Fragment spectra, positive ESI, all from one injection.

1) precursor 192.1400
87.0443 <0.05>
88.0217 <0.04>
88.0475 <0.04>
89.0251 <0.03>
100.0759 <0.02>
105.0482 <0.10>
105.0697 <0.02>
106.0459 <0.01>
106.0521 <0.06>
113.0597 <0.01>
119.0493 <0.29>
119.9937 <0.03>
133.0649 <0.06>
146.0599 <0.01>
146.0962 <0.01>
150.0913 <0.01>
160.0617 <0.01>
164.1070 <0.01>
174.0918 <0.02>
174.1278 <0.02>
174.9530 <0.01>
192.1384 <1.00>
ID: Low-mass fragments fit 174.1278 C12H16N+, 105.0697 C8H9+, 100.0759 C5H10NO+. RT 1.8 min.

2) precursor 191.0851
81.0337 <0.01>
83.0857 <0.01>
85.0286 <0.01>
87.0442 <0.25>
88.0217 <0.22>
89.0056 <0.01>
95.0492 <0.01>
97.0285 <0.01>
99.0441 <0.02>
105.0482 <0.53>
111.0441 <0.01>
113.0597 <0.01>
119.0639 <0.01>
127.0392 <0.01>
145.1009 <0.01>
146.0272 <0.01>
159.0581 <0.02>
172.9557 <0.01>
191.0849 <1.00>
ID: C7H15N2O2S+; most likely C7H14N2O2S as [M+H]+. No structure assigned. RT 1.9 min.
Annotated peaks: 191.0849 C7H15N2O2S+ (precursor); 159.0581 C6H11N2OS+; 105.0482 C3H9N2S+; 88.0217 C3H6NS+; 87.0442 C4H7O2+

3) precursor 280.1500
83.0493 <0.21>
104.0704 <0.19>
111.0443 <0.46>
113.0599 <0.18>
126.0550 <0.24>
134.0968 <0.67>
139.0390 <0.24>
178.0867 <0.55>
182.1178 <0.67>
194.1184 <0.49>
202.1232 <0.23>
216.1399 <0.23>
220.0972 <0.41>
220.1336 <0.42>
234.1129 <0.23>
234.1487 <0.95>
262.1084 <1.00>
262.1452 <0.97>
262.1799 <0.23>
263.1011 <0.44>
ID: Low-mass fragments fit 134.0968 C9H12N+, 126.0550 C6H8NO2+, 113.0599 C6H9O2+, 104.0704 C4H10NO2+, 83.0493 C5H7O+. RT 1.8 min.

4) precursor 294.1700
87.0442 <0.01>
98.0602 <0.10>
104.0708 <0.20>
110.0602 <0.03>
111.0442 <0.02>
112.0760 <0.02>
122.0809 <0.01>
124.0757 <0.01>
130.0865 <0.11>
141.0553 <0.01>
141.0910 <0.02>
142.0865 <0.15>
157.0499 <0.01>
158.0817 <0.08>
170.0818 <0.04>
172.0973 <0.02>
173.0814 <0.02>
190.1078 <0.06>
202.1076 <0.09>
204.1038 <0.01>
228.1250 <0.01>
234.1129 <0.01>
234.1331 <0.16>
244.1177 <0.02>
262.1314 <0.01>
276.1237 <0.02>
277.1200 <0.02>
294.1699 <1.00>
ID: Ion formula probably C16H24NO4+. This scan alone may not settle the call. RT 1.8 min.
Annotated peaks: 294.1699 C16H24NO4+ (precursor); 234.1129 C13H16NO3+; 202.1076 C9H16NO4+; 190.1078 C8H16NO4+; 173.0814 C8H13O4+; 172.0973 C8H14NO3+; 170.0818 C8H12NO3+; 158.0817 C7H12NO3+; 157.0499 C7H9O4+; 142.0865 C7H12NO2+; 141.0910 C8H13O2+; 141.0553 C7H9O3+; 130.0865 C6H12NO2+; 124.0757 C7H10NO+; 112.0760 C6H10NO+; 111.0442 C6H7O2+; 110.0602 C6H8NO+; 104.0708 C4H10NO2+; 98.0602 C5H8NO+; 87.0442 C4H7O2+

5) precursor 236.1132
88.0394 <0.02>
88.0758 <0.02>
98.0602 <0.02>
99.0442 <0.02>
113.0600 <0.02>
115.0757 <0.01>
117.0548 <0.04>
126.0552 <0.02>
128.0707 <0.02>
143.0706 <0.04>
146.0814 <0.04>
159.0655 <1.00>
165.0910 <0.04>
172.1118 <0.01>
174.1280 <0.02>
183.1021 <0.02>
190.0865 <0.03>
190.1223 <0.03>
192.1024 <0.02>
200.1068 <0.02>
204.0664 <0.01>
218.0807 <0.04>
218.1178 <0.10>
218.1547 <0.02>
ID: [M+NH4]+ of C9H14O6, probably triacetin, CC(=O)OCC(COC(C)=O)OC(C)=O. RT 2.0 min.
Candidates for C9H14O6 [M+NH4]+, with the chance of each: 0.81 triacetin, CC(=O)OCC(COC(C)=O)OC(C)=O; 0.04 1,1-diacetyloxypropan-2-yl acetate, CC(=O)OC(C)C(OC(C)=O)OC(C)=O; 0.15 something else
Annotated peaks: 159.0655 C7H11O4+; 117.0548 C5H9O3+

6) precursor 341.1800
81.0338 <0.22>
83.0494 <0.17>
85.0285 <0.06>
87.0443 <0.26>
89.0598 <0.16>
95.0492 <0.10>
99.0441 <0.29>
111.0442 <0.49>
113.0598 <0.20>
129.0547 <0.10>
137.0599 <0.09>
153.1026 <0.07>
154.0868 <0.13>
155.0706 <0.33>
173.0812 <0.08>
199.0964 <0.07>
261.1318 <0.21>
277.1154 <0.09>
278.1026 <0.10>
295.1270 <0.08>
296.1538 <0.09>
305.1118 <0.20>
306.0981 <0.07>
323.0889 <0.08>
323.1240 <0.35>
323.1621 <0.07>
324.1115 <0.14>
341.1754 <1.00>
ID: Low-mass fragments fit 173.0812 C8H13O4+, 155.0706 C8H11O3+, 154.0868 C8H12NO2+, 153.1026 C8H13N2O+, 137.0599 C8H9O2+, 129.0547 C6H9O3+, 113.0598 C6H9O2+, 111.0442 C6H7O2+, 99.0441 C5H7O2+, 95.0492 C6H7O+, 89.0598 C4H9O2+, 87.0443 C4H7O2+, 85.0285 C4H5O2+, 83.0494 C5H7O+, 81.0338 C5H5O+. RT 2.0 min.

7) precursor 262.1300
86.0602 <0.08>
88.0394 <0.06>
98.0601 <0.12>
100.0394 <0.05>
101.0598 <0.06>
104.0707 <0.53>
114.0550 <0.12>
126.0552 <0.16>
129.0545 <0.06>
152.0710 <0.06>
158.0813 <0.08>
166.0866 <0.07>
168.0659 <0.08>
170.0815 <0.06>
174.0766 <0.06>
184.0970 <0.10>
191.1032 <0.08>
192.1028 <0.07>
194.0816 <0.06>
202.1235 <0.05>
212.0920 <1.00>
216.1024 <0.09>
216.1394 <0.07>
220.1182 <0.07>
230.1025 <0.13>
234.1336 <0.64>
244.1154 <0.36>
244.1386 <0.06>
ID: Low-mass fragments fit 170.0815 C8H12NO3+, 158.0813 C7H12NO3+, 129.0545 C6H9O3+, 126.0552 C6H8NO2+, 114.0550 C5H8NO2+, 104.0707 C4H10NO2+, 101.0598 C5H9O2+, 100.0394 C4H6NO2+, 98.0601 C5H8NO+, 88.0394 C3H6NO2+, 86.0602 C4H8NO+. RT 1.8 min.

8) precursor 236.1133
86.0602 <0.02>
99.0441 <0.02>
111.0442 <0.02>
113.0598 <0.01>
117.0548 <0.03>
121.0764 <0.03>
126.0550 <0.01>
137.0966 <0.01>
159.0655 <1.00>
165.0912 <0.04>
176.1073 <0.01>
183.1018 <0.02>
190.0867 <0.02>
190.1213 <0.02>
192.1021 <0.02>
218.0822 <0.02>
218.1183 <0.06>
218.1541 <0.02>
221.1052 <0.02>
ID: [M+NH4]+ of C9H14O6, probably triacetin, CC(=O)OCC(COC(C)=O)OC(C)=O. RT 1.8 min.
Candidates for C9H14O6 [M+NH4]+, with the chance of each: 0.81 triacetin, CC(=O)OCC(COC(C)=O)OC(C)=O; 0.04 1,1-diacetyloxypropan-2-yl acetate, CC(=O)OC(C)C(OC(C)=O)OC(C)=O; 0.15 something else
Annotated peaks: 159.0655 C7H11O4+

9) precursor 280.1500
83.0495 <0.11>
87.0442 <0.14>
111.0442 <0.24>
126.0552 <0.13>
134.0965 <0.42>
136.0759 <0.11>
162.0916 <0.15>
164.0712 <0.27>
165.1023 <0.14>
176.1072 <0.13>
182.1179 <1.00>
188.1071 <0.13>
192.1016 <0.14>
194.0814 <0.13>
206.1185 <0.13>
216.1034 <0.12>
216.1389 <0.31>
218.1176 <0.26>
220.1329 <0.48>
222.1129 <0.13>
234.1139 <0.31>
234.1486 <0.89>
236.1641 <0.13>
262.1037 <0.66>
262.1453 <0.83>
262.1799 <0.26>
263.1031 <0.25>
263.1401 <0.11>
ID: Low-mass fragments fit 87.0442 C4H7O2+, 83.0495 C5H7O+. RT 1.9 min.

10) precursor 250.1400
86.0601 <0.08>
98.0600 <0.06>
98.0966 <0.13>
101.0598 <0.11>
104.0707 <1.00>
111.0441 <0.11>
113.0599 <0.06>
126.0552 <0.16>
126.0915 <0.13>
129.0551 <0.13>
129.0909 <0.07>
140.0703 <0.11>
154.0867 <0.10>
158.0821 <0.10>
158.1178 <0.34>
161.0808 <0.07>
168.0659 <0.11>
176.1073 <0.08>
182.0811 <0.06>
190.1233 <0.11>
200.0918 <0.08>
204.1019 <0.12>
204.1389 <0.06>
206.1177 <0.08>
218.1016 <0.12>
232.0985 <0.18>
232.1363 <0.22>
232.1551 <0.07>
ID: Low-mass fragments fit 158.1178 C8H16NO2+, 154.0867 C8H12NO2+, 129.0909 C7H13O2+, 129.0551 C6H9O3+, 126.0915 C7H12NO+, 126.0552 C6H8NO2+, 113.0599 C6H9O2+, 111.0441 C6H7O2+, 104.0707 C4H10NO2+, 101.0598 C5H9O2+, 98.0966 C6H12N+, 98.0600 C5H8NO+, 86.0601 C4H8NO+. Tentative formulas, best first: C9H20N3O5+, score 0.13. RT 1.8 min.

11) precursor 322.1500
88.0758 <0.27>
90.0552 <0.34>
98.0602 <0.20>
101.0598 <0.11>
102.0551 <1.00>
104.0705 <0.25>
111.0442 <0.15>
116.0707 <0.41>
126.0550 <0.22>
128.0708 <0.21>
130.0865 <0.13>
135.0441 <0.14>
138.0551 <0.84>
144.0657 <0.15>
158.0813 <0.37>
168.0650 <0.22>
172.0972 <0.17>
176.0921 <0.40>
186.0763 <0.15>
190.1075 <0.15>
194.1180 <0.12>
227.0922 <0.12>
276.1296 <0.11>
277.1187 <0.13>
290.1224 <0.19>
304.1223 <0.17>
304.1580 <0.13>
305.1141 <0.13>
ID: C13H24NO8+; most likely C13H23NO8 as [M+H]+. No structure assigned. RT 1.9 min.
Annotated peaks: 227.0922 C11H15O5+; 194.1180 C11H16NO2+; 190.1075 C8H16NO4+; 186.0763 C8H12NO4+; 176.0921 C7H14NO4+; 172.0972 C8H14NO3+; 168.0650 C8H10NO3+; 158.0813 C7H12NO3+; 144.0657 C6H10NO3+; 138.0551 C7H8NO2+; 135.0441 C8H7O2+; 130.0865 C6H12NO2+; 128.0708 C6H10NO2+; 126.0550 C6H8NO2+; 116.0707 C5H10NO2+; 111.0442 C6H7O2+; 104.0705 C4H10NO2+; 102.0551 C4H8NO2+; 101.0598 C5H9O2+; 98.0602 C5H8NO+; 90.0552 C3H8NO2+; 88.0758 C4H10NO+

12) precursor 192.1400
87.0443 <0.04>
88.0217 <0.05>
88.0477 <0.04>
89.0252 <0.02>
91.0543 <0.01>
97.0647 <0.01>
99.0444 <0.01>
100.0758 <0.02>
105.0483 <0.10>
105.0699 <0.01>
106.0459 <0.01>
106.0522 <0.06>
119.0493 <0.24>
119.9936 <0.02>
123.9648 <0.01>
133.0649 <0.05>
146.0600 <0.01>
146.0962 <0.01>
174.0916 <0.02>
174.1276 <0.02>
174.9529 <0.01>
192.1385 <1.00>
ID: Tentatively DEET, CCN(CC)C(=O)c1cccc(C)c1 or a related isomer (C12H17NO, [M+H]+). RT 1.9 min.

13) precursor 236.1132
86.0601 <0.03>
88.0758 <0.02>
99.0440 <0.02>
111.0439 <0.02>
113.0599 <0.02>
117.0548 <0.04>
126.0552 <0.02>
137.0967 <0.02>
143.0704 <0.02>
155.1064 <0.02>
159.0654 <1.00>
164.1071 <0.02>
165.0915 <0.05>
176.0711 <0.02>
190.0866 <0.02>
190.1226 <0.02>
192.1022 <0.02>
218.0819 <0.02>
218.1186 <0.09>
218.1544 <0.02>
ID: [M+NH4]+ of C9H14O6, probably triacetin, CC(=O)OCC(COC(C)=O)OC(C)=O. RT 1.9 min.
Candidates for C9H14O6 [M+NH4]+, with the chance of each: 0.81 triacetin, CC(=O)OCC(COC(C)=O)OC(C)=O; 0.04 1,1-diacetyloxypropan-2-yl acetate, CC(=O)OC(C)C(OC(C)=O)OC(C)=O; 0.15 something else
Annotated peaks: 159.0654 C7H11O4+; 117.0548 C5H9O3+

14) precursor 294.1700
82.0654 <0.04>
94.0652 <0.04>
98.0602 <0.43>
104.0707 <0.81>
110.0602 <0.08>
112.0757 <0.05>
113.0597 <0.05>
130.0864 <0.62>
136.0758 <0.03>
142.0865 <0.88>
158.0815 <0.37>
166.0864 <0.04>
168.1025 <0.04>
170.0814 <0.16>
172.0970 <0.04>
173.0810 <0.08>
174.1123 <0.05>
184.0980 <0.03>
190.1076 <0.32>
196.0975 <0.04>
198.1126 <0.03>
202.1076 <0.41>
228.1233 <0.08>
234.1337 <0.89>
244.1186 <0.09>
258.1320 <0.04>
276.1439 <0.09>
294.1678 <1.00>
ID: Low-mass fragments fit 174.1123 C8H16NO3+, 173.0810 C8H13O4+, 170.0814 C8H12NO3+, 158.0815 C7H12NO3+, 142.0865 C7H12NO2+, 130.0864 C6H12NO2+, 113.0597 C6H9O2+, 112.0757 C6H10NO+, 110.0602 C6H8NO+, 104.0707 C4H10NO2+, 98.0602 C5H8NO+. RT 2.0 min.

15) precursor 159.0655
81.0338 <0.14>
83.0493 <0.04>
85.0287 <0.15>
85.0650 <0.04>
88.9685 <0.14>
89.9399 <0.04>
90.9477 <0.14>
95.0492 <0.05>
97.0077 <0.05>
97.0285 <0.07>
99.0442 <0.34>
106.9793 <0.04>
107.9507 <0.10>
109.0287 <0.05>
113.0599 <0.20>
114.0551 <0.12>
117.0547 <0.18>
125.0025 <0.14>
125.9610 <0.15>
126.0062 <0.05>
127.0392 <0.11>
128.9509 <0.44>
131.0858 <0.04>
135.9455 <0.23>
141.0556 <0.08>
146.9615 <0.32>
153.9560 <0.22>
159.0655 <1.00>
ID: C7H11O4+; most likely C7H10O4 as [M+H]+. No structure assigned. RT 1.9 min.

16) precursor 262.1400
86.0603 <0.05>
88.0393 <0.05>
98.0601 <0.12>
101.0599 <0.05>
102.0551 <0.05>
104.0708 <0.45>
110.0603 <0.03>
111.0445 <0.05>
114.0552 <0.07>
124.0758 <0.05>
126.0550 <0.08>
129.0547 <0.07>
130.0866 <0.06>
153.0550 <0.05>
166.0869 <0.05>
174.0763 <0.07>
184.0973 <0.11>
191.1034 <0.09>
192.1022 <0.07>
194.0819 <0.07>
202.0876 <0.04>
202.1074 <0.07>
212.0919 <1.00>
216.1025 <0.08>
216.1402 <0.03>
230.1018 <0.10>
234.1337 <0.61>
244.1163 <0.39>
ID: Low-mass fragments fit 174.0763 C7H12NO4+, 130.0866 C6H12NO2+, 129.0547 C6H9O3+, 126.0550 C6H8NO2+, 114.0552 C5H8NO2+, 104.0708 C4H10NO2+, 102.0551 C4H8NO2+, 98.0601 C5H8NO+, 86.0603 C4H8NO+. Tentative formulas, best first: C10H20N3O5+, score 0.40. RT 1.8 min.

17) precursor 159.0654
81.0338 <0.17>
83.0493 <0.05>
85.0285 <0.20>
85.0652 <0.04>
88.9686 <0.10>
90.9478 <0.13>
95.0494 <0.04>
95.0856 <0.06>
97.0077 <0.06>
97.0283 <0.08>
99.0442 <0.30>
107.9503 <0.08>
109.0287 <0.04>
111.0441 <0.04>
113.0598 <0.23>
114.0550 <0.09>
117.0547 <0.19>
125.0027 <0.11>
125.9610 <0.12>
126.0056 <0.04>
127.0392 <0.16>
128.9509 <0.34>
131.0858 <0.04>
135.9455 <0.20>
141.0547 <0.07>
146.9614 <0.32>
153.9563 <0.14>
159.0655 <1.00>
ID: The ion is C7H11O4+. Possibly formed in the source. RT 2.0 min.

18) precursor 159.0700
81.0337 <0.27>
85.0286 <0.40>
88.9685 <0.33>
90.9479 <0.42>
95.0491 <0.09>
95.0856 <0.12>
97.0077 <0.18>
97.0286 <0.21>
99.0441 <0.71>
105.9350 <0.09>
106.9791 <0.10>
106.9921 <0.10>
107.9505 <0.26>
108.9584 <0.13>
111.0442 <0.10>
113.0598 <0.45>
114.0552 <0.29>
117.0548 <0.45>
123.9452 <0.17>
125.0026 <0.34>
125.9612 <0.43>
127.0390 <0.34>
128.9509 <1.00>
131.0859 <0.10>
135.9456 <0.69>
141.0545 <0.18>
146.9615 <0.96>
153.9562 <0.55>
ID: Likely inorganic or metal-containing ion. This scan alone may not settle the call. RT 1.8 min.

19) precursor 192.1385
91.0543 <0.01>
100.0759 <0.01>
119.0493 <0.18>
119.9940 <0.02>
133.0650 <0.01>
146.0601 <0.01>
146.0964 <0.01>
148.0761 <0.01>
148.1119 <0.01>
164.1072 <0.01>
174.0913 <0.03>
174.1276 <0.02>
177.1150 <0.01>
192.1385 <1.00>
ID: [M+H]+ of C12H17NO, probably DEET, CCN(CC)C(=O)c1cccc(C)c1. RT 2.0 min.
Candidates for C12H17NO [M+H]+, with the chance of each: 0.80 DEET, CCN(CC)C(=O)c1cccc(C)c1; 0.20 something else
Annotated peaks: 192.1385 C12H18NO+ (precursor); 174.1276 C12H16N+; 148.1119 C10H14N+; 146.0964 C10H12N+; 133.0650 C9H9O+; 119.0493 C8H7O+ from *C(=O)c1cccc(C)c1; 100.0759 C5H10NO+ from *C(=O)N(CC)CC; 91.0543 C7H7+ from *c1cccc(C)c1

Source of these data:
Source given for the study: environmental samples
Instrument: Q Exactive
This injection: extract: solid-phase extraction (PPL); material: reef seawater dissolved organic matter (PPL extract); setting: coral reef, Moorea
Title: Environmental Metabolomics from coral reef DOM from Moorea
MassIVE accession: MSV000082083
